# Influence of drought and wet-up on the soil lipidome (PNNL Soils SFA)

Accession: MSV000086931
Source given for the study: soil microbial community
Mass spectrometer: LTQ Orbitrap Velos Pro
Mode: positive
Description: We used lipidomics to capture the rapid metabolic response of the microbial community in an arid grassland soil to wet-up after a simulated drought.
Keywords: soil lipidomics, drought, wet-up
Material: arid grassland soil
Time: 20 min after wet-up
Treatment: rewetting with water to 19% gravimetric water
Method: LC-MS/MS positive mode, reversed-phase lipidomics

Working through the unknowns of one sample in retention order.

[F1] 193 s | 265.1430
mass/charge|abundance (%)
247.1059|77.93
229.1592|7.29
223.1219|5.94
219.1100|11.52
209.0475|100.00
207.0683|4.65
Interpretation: Ion formula C15H21O4+; adduct and structure open. This scan alone may not settle the call. Some main peaks are unassigned, so the spectrum may be mixed.

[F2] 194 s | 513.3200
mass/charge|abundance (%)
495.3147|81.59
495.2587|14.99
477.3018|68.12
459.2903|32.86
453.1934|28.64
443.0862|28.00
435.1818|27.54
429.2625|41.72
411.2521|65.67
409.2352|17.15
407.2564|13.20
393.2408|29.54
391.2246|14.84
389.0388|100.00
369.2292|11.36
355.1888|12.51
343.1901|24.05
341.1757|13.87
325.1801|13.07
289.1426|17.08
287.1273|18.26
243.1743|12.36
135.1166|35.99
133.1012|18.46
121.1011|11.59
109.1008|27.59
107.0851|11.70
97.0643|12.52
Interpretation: By mass alone: 135.1166 C10H15+, 133.1012 C10H13+, 109.1008 C8H13+.

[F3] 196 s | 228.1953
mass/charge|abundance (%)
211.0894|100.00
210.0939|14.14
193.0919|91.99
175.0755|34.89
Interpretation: Best ion formula, uncertain: C13H26NO2+. Some main peaks are unassigned, so the spectrum may be mixed.

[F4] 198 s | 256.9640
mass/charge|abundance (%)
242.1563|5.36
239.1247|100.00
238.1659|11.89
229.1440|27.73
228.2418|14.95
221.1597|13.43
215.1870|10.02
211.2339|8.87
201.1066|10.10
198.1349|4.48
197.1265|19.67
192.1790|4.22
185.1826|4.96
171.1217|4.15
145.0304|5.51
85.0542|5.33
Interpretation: Likely inorganic or metal-containing ion. This scan alone may not settle the call.

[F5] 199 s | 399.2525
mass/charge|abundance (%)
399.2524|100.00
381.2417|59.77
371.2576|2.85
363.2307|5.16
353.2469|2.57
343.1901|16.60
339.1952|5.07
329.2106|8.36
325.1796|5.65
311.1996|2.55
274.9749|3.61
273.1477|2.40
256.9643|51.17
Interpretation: Mass differences fit H2O to 381.2417, C4H8 to 343.1901. Main product ions: 381.2417 C25H33O3+, 343.1901 C21H27O4+, 329.2106 C21H29O3+, 325.1796 C21H25O3+. Ion C25H35O4+, likely [M+H]+ of C25H34O4; structure open.
Chance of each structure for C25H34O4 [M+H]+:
- C=C(C)C1CC23C(=O)C(C(=O)C(C)C)=C(O)C(CC=C(C)C)(CC2C1(C)C)C3=O, p=0.14
- CC(C)=CCC1(CC=C(C)C)C(=O)C(C(=O)C(C)C)=C(O)C2=C1OC(C)(C)C=C2, p=0.05
- none of these, p=0.81

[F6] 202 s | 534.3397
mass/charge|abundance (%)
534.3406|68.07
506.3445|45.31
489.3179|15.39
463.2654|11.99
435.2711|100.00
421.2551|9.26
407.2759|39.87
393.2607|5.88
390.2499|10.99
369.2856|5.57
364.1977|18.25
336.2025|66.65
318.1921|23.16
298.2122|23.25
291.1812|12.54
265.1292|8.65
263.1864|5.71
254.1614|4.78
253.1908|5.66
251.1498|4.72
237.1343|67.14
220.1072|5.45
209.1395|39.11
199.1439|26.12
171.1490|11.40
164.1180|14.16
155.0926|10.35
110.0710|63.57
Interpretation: Mass differences fit CO to 506.3445, CH3NO to 489.3179. Ion C26H44N7O5+, likely [M+H]+ of C26H43N7O5; structure open.
Chance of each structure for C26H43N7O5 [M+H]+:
- CC(C)C1NC(=O)C(Cc2cnc[nH]2)NC(=O)C(C(C)C)NC(=O)C(C(C)C)NC(=O)C(C(C)C)NC1=O (in silico), p=0.22
- none of these, p=0.78

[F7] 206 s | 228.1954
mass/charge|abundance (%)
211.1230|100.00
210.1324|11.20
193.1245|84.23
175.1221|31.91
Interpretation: Best ion formula, uncertain: C13H26NO2+. This scan alone may not settle the call. Some main peaks are unassigned, so the spectrum may be mixed.

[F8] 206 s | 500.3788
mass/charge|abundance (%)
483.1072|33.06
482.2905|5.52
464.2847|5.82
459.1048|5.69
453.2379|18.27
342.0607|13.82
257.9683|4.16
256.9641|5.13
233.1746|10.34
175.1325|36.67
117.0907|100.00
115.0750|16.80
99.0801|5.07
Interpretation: Peaks explained: 233.1746 C12H25O4+, 175.1325 C9H19O3+, 117.0907 C6H13O2+, 115.0750 C6H11O2+. [M+NH4]+ of C24H50O9, probably PPG (8), CC(O)COC(C)COC(C)COC(C)COC(C)COC(C)COC(C)COC(C)CO.
Chance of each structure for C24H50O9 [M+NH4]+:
- PPG (8), CC(O)COC(C)COC(C)COC(C)COC(C)COC(C)COC(C)COC(C)CO, p=0.86
- none of these, p=0.14

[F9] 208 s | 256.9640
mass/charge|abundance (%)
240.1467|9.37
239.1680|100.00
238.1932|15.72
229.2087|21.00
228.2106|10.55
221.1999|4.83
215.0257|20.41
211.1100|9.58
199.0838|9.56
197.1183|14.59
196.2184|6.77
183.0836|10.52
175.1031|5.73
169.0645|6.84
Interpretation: Likely inorganic or metal-containing ion. This scan alone may not settle the call.

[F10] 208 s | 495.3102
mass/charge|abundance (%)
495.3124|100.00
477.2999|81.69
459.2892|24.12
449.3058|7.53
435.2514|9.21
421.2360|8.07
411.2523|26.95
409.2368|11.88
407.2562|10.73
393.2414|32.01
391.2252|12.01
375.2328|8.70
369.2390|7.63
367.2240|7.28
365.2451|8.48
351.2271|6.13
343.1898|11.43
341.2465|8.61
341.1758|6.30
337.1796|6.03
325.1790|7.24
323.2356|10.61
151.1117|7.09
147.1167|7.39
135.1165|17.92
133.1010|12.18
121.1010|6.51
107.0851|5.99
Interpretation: Mass differences fit H2O to 477.2999, 2 H2O to 459.2892. By mass alone: 147.1167 C11H15+, 135.1165 C10H15+, 133.1010 C10H13+. Tentative formulas, best first: C31H43O5+ (score 0.87, explains 85%).

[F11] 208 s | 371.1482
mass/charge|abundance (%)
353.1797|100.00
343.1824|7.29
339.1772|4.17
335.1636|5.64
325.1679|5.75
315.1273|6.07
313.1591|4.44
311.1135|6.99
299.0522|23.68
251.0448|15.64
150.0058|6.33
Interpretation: Ion formula C21H23O6+; adduct and structure open. This scan alone may not settle the call. Some main peaks are unassigned, so the spectrum may be mixed.

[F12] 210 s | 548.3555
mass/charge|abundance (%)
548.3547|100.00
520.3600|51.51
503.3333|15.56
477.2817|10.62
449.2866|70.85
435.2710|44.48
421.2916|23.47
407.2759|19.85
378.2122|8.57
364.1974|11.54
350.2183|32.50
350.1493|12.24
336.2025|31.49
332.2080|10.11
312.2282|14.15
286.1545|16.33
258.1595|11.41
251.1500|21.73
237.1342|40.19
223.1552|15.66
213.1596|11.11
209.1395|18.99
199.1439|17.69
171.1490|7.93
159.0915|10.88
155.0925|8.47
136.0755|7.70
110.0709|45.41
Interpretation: Mass differences fit CO to 520.3600, CH3NO to 503.3333. Ion C27H46N7O5+, likely [M+H]+ of C27H45N7O5; structure open.

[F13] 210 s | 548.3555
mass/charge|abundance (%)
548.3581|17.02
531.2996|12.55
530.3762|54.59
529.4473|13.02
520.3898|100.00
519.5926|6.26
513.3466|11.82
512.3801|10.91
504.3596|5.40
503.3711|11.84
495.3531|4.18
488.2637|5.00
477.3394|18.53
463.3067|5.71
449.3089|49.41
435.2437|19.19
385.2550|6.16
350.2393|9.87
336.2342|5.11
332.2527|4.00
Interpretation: Best ion formula, uncertain: C27H46N7O5+. This scan alone may not settle the call. Some main peaks are unassigned, so the spectrum may be mixed.

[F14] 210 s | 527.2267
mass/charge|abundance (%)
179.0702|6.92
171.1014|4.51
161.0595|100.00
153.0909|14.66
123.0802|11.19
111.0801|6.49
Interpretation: By mass alone: 153.0909 C9H13O2+, 123.0802 C8H11O+, 111.0801 C7H11O+. Tentative formulas, best first: C29H35O9+ (score 0.45, explains 87%).

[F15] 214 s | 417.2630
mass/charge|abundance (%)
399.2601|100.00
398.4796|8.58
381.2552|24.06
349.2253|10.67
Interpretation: Ion formula C25H37O5+; adduct and structure open. This scan alone may not settle the call. Some main peaks are unassigned, so the spectrum may be mixed.
